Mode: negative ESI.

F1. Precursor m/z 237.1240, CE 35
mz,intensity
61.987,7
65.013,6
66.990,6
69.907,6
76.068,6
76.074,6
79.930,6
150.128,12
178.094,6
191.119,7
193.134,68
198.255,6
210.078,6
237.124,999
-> Formula candidates: C12H17N2O3-, score 0.78. Under C12H17N2O3-: fragment formulas: 193.134 C11H17N2O-, 150.128 C10H16N-, 65.013 C3HN2-. Retention time: 360 s.

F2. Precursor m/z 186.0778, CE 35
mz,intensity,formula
61.987,192,
65.013,94,C3HN2-
79.956,58,
95.934,50,
120.056,111,C6H6N3- loss of C3H2N2
121.051,999,C5H5N4- loss of C4H3N
132.056,209,C7H6N3- loss of C2H2N2
133.051,52,C6H5N4- loss of C3H3N
143.071,245,
144.056,195,C8H6N3- loss of CH2N2
145.051,60,C7H5N4- loss of C2H3N
152.114,55,
159.067,242,C8H7N4- loss of HCN
186.078,296,C9H8N5- precursor
-> Best ion formula, uncertain: C9H8N5-. Retention time: 362 s.

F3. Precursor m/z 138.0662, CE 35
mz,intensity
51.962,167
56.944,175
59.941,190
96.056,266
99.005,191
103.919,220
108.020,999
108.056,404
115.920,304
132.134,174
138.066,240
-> Precursor loses CH2O to 108.056, C2H2O to 96.056. Retention time: 364 s.

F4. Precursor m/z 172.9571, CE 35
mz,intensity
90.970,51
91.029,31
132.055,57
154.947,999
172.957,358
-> Formula candidates: C5H2ClN2OS-, score 0.37. Retention time: 367 s.

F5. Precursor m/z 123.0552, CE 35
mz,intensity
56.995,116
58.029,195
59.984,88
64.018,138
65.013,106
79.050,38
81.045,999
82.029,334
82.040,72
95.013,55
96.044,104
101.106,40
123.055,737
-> Precursor loses HCN to 96.044, C2H2O to 81.045. By mass alone: 82.029 C4H4NO-, 81.045 C4H5N2-. Retention time: 369 s.

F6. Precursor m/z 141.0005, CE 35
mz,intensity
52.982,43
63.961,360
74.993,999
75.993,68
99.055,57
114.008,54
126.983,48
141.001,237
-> Best ion formula, uncertain: C6H5O2S-. This scan alone may not settle the call. Some main peaks are unassigned, so the spectrum may be mixed. Retention time: 370 s.

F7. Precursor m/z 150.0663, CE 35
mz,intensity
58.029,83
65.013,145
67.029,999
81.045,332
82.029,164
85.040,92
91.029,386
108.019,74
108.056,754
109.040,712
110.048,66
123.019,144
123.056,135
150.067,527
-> Precursor loses HCN to 123.056, C2H2O to 108.056. Formula candidates: C7H8N3O-, score 0.71. If right, neutral C7H9N3O, [M-H]-. Under C7H8N3O-: peaks explained: 123.056 C6H7N2O-, 109.040 C5H5N2O-, 108.056 C5H6N3-, 108.019 C4H2N3O-, 91.029 C5H3N2-, 85.040 C3H5N2O-, 82.029 C4H4NO-, 81.045 C4H5N2-, 67.029 C3H3N2-, 65.013 C3HN2-, 58.029 C2H4NO-. Retention time: 371 s.

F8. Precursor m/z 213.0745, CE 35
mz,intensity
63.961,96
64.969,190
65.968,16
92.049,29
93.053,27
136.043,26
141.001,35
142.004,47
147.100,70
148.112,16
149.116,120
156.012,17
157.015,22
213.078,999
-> By mass alone: 92.049 C6H6N-. The spectrum may be mixed. Retention time: 372 s.

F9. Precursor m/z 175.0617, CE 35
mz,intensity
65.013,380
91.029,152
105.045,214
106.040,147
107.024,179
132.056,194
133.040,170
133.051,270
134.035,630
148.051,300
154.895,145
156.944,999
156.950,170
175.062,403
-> Precursor loses HCN to 148.051, C2H2O to 133.051, HNCO to 132.056. By mass alone: 105.045 C6H5N2-, 91.029 C5H3N2-. Retention time: 374 s.

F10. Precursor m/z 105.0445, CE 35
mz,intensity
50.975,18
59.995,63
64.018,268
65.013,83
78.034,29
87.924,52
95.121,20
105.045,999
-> Precursor loses HCN to 78.034. By mass alone: 78.034 C5H4N-. Retention time: 375 s.

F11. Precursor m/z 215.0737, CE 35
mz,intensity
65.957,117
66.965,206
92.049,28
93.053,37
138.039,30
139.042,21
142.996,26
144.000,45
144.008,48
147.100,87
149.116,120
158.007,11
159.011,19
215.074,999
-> Unknown. Retention time: 376 s.

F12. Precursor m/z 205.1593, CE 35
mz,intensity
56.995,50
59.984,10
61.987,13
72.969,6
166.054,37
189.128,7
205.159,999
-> Best ion formula, uncertain: C14H21O-. This scan alone may not settle the call. Retention time: 376 s.

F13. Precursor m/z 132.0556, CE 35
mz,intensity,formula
64.018,77,C4H2N- loss of C3H4N2
65.013,167,C3HN2- loss of C4H5N
67.029,729,C3H3N2- loss of C4H3N
77.013,72,C4HN2- loss of C3H5N
81.045,220,
91.029,999,C5H3N2- loss of C2H3N
93.000,81,
105.045,290,C6H5N2- loss of HCN
132.056,904,C7H6N3- precursor
-> Best ion formula, uncertain: C7H6N3-. This spectrum alone may not be enough to confirm it. Retention time: 376 s.

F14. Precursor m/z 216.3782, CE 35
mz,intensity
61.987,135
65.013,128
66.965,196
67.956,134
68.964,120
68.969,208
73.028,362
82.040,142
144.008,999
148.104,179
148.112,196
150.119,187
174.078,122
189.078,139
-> Unknown. Retention time: 381 s.

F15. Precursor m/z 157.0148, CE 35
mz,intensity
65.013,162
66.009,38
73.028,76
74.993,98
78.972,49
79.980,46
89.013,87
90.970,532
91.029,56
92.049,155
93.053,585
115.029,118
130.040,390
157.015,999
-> By mass alone: 92.049 C6H6N-, 91.029 C5H3N2-. The spectrum may be mixed. Retention time: 386 s.

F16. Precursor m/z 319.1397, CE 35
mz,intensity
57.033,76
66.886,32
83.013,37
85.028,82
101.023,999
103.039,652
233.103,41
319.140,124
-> By mass alone: 103.039 C4H7O3-, 101.023 C4H5O3-, 85.028 C4H5O2-, 57.033 C3H5O-. Retention time: 386 s.

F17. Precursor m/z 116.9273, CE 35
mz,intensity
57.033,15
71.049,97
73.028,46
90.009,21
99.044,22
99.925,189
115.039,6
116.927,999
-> Not annotated. Retention time: 390 s.

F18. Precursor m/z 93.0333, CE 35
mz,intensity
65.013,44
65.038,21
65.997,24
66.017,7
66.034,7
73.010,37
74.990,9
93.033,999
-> Precursor loses CO to 65.038. By mass alone: 65.038 C5H5-. Retention time: 396 s.

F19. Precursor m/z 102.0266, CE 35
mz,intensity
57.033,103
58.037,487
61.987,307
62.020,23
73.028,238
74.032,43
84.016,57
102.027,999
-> Precursor loses H2O to 84.016, CO2 to 58.037. Retention time: 399 s.

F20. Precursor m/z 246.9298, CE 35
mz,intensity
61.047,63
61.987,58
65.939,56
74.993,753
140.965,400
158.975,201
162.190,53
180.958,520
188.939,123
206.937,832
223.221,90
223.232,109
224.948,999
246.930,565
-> Reads as inorganic or metal-containing ion. Retention time: 402 s.

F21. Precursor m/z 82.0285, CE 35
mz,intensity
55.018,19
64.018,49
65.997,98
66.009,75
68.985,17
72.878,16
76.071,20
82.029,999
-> Precursor loses H2O to 64.018. By mass alone: 55.018 C3H3O-. The spectrum may be mixed. Retention time: 402 s.

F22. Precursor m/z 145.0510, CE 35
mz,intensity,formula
56.995,55,
61.915,59,
64.018,56,C4H2N- loss of C3H3N3
65.013,97,C3HN2- loss of C4H4N2
67.982,44,
77.013,134,C4HN2- loss of C3H4N2
100.925,176,
105.044,52,C6H5N2- loss of CN2
106.863,45,
109.872,45,
112.892,50,
118.040,999,C6H4N3- loss of HCN
145.051,564,C7H5N4- precursor
-> Ion C7H5N4-, likely [M-H]- of C7H6N4; structure open. Retention time: 403 s.

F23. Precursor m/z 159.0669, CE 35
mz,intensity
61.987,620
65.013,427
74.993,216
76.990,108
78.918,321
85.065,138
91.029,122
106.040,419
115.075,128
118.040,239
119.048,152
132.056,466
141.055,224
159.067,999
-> Composition C8H7N4-; not identified further. Retention time: 404 s.

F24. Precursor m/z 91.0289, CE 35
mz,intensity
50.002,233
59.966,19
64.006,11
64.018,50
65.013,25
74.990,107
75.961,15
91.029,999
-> Precursor loses HCN to 64.018. By mass alone: 64.018 C4H2N-. Retention time: 405 s.

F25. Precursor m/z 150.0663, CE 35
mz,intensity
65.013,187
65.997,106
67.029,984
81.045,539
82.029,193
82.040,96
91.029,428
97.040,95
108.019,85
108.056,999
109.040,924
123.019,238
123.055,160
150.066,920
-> Precursor loses HCN to 123.055, C2H2O to 108.056. Formula candidates: C7H8N3O-, score 0.73. If right, neutral C7H9N3O, [M-H]-. Under C7H8N3O-: assigned ions: 123.055 C6H7N2O-, 109.040 C5H5N2O-, 108.056 C5H6N3-, 108.019 C4H2N3O-, 97.040 C4H5N2O-, 91.029 C5H3N2-, 82.040 C3H4N3-, 82.029 C4H4NO-, 81.045 C4H5N2-, 67.029 C3H3N2-, 65.997 C3NO-, 65.013 C3HN2-. Retention time: 408 s.

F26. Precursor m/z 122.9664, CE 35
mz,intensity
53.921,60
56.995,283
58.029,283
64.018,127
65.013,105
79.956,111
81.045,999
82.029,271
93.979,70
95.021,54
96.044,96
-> No confident match or formula. Retention time: 417 s.

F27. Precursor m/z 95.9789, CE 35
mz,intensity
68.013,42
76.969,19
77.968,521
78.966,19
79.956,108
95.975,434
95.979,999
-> Reads as inorganic or metal-containing ion. The spectrum may be mixed. Retention time: 418 s.

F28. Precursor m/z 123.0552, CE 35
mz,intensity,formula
56.995,154,
58.029,170,C2H4NO- loss of C4H3N
59.984,55,
64.018,121,C4H2N- loss of C2H5NO
65.013,83,C3HN2- loss of C3H6O
67.058,40,
75.883,42,
79.956,247,
80.061,40,
81.045,999,C4H5N2- loss of C2H2O
82.029,290,C4H4NO- loss of C2H3N
82.040,53,
96.044,101,C5H6NO- loss of HCN
123.055,828,C6H7N2O- precursor
-> Ion C6H7N2O-, likely [M-H]- of C6H8N2O; structure open. This scan alone may not settle the call. Retention time: 420 s.

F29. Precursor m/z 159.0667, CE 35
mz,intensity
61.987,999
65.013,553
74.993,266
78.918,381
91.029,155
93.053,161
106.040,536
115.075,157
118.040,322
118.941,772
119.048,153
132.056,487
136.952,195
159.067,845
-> Precursor loses HCN to 132.056, CO2 to 115.075. By mass alone: 91.029 C5H3N2-. Retention time: 424 s.

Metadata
Mass spectrometer: Q Exactive
Preparation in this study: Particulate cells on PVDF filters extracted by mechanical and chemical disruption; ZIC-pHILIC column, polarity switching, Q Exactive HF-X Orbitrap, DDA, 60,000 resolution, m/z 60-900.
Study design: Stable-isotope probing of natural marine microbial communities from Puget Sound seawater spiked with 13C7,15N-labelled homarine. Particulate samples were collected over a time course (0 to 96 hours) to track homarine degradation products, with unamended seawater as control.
Sample metadata: material: standard mix of compounds in water; method: HILIC negative mode DDA; run type: standard; sample source: Standards
Data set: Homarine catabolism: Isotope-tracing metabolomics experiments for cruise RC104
